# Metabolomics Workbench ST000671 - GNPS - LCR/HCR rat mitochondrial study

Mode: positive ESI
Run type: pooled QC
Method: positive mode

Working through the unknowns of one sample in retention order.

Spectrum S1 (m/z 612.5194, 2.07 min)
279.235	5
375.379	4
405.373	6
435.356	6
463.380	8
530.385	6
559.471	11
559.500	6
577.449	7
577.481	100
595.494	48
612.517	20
Ion C36H70NO6+, likely [M+NH4]+ of C36H66O6; structure open. Estimated probability 0.81.
Peak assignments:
- 405.373 = C27H49O2+
- 559.471 = C36H63O4+ (2 H2O + NH3 lost)
- 577.481 = C36H65O5+ (H2O + NH3 lost)
- 595.494 = C36H67O6+ (NH3 lost)
- 612.517 = C36H70NO6+ precursor

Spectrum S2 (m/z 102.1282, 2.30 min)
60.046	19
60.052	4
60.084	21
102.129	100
Ion formula probably C6H16N+.

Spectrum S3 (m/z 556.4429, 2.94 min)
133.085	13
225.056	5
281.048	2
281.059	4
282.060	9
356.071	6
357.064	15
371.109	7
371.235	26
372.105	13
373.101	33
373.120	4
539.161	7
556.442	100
Ion formula probably C28H62NO9+.

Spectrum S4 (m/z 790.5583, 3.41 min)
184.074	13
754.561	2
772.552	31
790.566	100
Ion formula probably C42H81NO10P+. Likely class: Glycerophospholipids. A better scan would help confirm this. Estimated probability 0.86.
Peak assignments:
- 184.074 = C5H15NO4P+
- 772.552 = C42H79NO9P+ (H2O lost)
- 790.566 = C42H81NO10P+ precursor

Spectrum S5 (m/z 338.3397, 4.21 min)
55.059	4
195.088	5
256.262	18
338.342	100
Ion formula probably C22H44NO+. A better scan would help confirm this.

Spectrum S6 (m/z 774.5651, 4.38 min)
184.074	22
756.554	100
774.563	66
Probably PC 34:2;O, C42H80NO9P, as [M+H]+. Estimated probability 0.75.
Peak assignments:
- 184.074 = C5H15NO4P+
- 756.554 = C42H79NO8P+ (H2O lost)
- 774.563 = C42H81NO9P+ precursor

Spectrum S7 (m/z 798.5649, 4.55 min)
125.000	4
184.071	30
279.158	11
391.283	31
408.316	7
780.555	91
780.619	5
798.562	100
Ion C44H81NO9P+, likely [M+H]+ of C44H80NO9P; structure open. Likely class: Glycerophospholipids. Estimated probability 0.90.
Peak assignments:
- 125.000 = C2H6O4P+
- 279.158 = C16H23O4+
- 391.283 = C24H39O4+
- 780.555 = C44H79NO8P+ (H2O lost)
- 798.562 = C44H81NO9P+ precursor

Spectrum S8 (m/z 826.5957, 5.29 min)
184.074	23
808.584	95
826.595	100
A weak lead: PC 38:4;O, C46H84NO9P, [M+H]+. A better scan would help confirm this. Estimated probability 0.66.
Peak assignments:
- 184.074 = C5H15NO4P+
- 808.584 = C46H83NO8P+ (H2O lost)
- 826.595 = C46H85NO9P+ precursor

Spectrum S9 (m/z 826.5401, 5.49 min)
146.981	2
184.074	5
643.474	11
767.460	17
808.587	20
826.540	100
Composition C46H78NNaO8P+; not identified further. Likely class: Glycerophospholipids. Estimated probability 0.99.
Peak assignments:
- 767.460 = C43H69NaO8P+ (C3H9N lost)
- 826.540 = C46H78NNaO8P+ precursor

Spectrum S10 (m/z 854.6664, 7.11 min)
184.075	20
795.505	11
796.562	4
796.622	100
Ion formula probably C49H93NO8P+. Estimated probability 0.53.
Peak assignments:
- 184.075 = C5H15NO4P+
- 796.622 = C46H87NO7P+ (C3H6O lost)

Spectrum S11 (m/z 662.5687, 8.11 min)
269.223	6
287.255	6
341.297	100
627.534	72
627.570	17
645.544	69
Reads as inorganic or metal-containing ion. Estimated probability 0.80.

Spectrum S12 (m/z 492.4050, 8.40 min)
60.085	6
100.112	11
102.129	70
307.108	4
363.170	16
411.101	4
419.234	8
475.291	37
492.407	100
Ion formula probably C30H54NO4+. A better scan would help confirm this.

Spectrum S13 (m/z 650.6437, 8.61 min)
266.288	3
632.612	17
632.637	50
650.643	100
Composition C42H84NO3+; not identified further. Likely class: Sphingolipids. Estimated probability 0.99.
Peak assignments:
- 632.637 = C42H82NO2+ (H2O lost)
- 650.643 = C42H84NO3+ precursor

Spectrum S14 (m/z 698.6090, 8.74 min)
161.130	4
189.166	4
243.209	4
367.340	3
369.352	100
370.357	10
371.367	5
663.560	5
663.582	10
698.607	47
Ion C45H80NO4+, likely [M+NH4]+ of C45H76O4; structure open. Likely class: Steroids and steroid derivatives. A better scan would help confirm this. Estimated probability 0.87.
Peak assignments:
- 369.352 = C27H45+
- 371.367 = C27H47+
- 698.607 = C45H80NO4+ precursor

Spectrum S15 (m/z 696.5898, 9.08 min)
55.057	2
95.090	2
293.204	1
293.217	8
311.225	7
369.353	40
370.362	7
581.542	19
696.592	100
Ion formula probably C45H78NO4+. Estimated probability 0.62.
Peak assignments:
- 311.225 = C21H29NO+•
- 369.353 = C27H45+
- 370.362 = C27H46+•
- 696.592 = C45H78NO4+ precursor

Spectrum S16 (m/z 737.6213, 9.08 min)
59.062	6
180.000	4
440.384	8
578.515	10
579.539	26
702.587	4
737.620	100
Ion formula probably C47H81N2O4+. This ion alone may not settle the call. Estimated probability 0.52.
Peak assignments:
- 578.515 = C36H68NO4+ (C11H13N lost)
- 702.587 = C47H76NO3+ (H2O + NH3 lost)
- 737.620 = C47H81N2O4+ precursor

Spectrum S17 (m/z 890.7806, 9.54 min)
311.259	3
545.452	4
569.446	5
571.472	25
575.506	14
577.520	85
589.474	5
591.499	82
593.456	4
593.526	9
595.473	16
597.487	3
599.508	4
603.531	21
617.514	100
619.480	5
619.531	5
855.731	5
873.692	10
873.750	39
Ion formula probably C55H104NO7+.
Peak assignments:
- 575.506 = C37H67O4+
- 577.520 = C37H69O4+
- 591.499 = C37H67O5+
- 617.514 = C39H69O5+
- 619.531 = C39H71O5+

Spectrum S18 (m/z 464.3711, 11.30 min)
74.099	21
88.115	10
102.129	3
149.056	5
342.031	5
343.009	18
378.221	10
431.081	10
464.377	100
Ion formula probably C28H50NO4+. A better scan would help confirm this.

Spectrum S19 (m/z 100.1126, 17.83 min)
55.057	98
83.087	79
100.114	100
Composition C6H14N+; not identified further.

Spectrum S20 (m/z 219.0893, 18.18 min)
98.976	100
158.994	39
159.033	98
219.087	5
Reads as metal adduct ion. Estimated probability 0.71.

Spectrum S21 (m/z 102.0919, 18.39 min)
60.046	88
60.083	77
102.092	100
Ion formula probably C5H12NO+.
